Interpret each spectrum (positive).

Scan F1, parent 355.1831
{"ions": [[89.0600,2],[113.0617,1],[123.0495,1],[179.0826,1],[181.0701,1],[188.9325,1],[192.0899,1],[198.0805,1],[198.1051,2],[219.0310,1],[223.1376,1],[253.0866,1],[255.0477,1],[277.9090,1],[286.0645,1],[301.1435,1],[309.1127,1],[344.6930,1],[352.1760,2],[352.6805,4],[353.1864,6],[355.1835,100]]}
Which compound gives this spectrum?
Low-mass fragments fit 89.0600 C4H9O2+. Retention time: 2.8 min.

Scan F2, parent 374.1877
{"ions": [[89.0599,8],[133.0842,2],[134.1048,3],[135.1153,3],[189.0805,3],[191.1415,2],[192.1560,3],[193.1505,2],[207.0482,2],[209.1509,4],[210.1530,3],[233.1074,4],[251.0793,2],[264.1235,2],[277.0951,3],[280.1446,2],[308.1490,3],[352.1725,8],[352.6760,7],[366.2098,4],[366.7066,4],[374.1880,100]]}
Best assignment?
Low-mass fragments fit 89.0599 C4H9O2+. Retention time: 2.8 min.

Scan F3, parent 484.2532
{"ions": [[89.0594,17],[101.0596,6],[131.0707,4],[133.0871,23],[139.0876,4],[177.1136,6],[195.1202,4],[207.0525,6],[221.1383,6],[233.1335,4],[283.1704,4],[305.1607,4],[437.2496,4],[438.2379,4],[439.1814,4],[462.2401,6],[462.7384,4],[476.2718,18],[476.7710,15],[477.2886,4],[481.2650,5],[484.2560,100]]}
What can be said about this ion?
Low-mass fragments fit 131.0707 C6H11O3+, 101.0596 C5H9O2+, 89.0594 C4H9O2+. Retention time: 3.1 min.

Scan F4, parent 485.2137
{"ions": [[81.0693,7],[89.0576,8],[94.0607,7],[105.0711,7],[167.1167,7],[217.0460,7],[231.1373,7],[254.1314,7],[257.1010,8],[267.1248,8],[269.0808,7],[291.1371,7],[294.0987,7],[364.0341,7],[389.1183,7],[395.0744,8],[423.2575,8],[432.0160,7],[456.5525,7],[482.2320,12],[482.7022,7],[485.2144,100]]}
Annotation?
Best ion formula, uncertain: C25H34NaO8+. A better scan would help confirm this. Retention time: 3.6 min.

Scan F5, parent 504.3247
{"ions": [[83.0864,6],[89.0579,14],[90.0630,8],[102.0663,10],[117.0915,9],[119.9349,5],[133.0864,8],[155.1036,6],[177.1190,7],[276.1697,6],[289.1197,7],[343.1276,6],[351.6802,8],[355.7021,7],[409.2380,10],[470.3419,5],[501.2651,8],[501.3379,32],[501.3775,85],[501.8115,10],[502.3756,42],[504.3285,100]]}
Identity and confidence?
Low-mass fragments fit 133.0864 C6H13O3+, 117.0915 C6H13O2+. Retention time: 6.7 min.

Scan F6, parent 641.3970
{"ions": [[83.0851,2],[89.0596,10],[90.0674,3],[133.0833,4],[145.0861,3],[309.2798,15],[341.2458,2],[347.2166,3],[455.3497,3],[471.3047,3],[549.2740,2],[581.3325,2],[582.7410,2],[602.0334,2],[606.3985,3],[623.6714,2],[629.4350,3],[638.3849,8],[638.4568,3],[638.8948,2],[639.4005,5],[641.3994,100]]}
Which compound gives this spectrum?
Low-mass fragments fit 145.0861 C7H13O3+, 89.0596 C4H9O2+, 83.0851 C6H11+. Retention time: 7.0 min.

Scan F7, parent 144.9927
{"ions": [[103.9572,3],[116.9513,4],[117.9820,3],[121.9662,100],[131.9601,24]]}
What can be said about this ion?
Reads as inorganic or metal-containing ion. Retention time: 10.5 min.
